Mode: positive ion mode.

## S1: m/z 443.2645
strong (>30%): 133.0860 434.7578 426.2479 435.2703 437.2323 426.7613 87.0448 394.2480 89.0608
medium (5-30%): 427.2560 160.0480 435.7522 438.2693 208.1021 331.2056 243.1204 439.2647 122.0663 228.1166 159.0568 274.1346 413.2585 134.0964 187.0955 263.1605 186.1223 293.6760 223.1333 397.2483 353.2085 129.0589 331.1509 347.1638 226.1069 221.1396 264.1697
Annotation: Fragments with one fitting formula: 89.0608 C4H9O2+, 87.0448 C4H7O2+. Eluted at 194 s.

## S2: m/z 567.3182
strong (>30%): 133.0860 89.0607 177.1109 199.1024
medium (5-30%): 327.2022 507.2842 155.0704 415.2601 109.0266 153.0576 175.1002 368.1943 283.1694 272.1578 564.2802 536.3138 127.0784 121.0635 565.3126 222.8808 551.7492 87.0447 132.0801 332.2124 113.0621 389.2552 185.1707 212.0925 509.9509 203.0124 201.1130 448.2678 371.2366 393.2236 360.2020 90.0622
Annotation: Ion formula probably C25H52NaO10S+. The call may need more than this one scan. Eluted at 198 s.

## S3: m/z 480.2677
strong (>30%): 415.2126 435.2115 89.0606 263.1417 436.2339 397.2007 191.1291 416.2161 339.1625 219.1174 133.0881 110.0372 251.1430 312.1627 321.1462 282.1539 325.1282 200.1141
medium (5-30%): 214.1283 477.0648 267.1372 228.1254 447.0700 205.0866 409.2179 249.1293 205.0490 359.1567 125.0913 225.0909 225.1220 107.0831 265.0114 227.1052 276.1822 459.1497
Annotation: Precursor loses C2H7N to 435.2115. Fragments with one fitting formula: 89.0606 C4H9O2+. Eluted at 251 s.

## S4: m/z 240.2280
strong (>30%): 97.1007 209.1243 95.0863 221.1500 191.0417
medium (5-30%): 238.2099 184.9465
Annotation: Unassigned. Eluted at 278 s.

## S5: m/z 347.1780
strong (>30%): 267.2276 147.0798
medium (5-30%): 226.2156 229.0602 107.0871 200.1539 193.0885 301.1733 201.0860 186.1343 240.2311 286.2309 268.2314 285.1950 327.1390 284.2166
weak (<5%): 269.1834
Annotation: Precursor loses CH2O2 to 301.1733. Fragments with one fitting formula: 107.0871 C8H11+. Eluted at 347 s.

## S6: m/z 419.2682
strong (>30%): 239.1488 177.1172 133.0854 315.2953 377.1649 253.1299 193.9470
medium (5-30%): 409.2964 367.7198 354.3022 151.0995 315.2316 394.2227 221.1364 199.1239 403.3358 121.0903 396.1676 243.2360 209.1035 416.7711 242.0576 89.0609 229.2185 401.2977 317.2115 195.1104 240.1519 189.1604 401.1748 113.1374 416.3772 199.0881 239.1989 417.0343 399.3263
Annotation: Precursor loses C6H8O6 to 243.2360. Fragments with one fitting formula: 89.0609 C4H9O2+. Eluted at 396 s.

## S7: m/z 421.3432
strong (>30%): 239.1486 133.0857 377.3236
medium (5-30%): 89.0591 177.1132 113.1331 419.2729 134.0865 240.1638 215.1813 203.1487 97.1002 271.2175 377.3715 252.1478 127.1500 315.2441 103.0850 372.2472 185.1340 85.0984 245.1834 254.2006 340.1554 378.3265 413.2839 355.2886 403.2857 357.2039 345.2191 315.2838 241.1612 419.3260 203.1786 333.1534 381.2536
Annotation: Fragments with one fitting formula: 113.1331 C8H17+, 103.0850 C4H11N2O+, 97.1002 C7H13+, 89.0591 C4H9O2+. Eluted at 406 s.

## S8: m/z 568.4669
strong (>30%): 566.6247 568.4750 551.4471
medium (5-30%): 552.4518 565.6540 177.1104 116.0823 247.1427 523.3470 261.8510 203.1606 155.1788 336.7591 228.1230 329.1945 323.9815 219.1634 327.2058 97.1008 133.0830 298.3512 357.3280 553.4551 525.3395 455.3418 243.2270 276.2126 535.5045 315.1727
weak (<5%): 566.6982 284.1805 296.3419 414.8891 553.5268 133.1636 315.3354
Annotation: Fragments with one fitting formula: 155.1788 C11H23+, 97.1008 C7H13+. Eluted at 479 s.

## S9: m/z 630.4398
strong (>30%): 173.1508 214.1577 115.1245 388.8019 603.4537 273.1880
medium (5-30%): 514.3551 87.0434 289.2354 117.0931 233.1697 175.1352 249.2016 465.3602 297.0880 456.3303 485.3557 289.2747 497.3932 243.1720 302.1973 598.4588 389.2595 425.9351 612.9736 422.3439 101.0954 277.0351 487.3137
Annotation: Fragments with one fitting formula: 115.1245 C6H15N2+, 87.0434 C4H7O2+. Eluted at 534 s.

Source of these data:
Sample origin: Homo sapiens
Instrument: maXis
Preparation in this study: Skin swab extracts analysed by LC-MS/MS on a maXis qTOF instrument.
Material: skin swab extract
Study: skin swabs
MassIVE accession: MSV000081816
